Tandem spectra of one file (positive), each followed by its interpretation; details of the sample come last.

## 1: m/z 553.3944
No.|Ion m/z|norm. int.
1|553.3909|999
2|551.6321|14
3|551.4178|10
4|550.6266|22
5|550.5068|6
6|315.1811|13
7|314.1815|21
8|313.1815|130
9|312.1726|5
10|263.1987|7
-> Tentative composition C30H58NaO5S+. RT 12.6 min.
Chance of each structure for C30H58O5S [M+Na]+: Didodecyl 3,3'-sulphinylbispropionate, CCCCCCCCCCCCOC(=O)CC[S+]([O-])CCC(=O)OCCCCCCCCCCCC 37%; none of these 63%

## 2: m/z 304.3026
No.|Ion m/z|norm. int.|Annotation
1|304.3000|999|precursor
2|286.1279|70|
3|212.2355|204|C14H30N+ (C7H8 lost)
-> Tentative composition C21H38N+. This scan alone may not settle the call. RT 12.7 min.

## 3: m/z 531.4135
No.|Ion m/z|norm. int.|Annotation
1|529.3938|324|
2|529.3651|488|
3|346.2179|406|
4|345.2069|779|C18H33O4S+
5|292.2041|294|
6|292.1242|235|
7|291.1982|496|
8|275.1951|298|
9|274.1922|347|
10|273.1915|477|C15H29O2S+
11|185.1901|291|C12H25O+
12|169.1950|298|C12H25+
13|146.1156|265|
14|104.9999|999|C3H5O2S+
-> [M+H]+ of C30H58O5S; a weak lead is CCCCCCCCCCCCOC(=O)CCSCCC(=O)OCCCCCCC(O)CCCCC or something close to it. Class: Carboxylic acids and derivatives. This scan alone may not settle the call. RT 12.8 min.
Chance of each structure for C30H58O5S [M+H]+: Didodecyl 3,3'-sulphinylbispropionate, CCCCCCCCCCCCOC(=O)CC[S+]([O-])CCC(=O)OCCCCCCCCCCCC 13%; CCCCCCCCCCCCOC(=O)CCSCCC(=O)OCCCCCCC(O)CCCCC 10%; CCCCCCCCCCCCOC(=O)CCSCCC(=O)OCCCCCCCCCCCCO (in silico) 9%; none of these 68%

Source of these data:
Sample origin: Cyanobacteria
MS platform: maXis
Preparation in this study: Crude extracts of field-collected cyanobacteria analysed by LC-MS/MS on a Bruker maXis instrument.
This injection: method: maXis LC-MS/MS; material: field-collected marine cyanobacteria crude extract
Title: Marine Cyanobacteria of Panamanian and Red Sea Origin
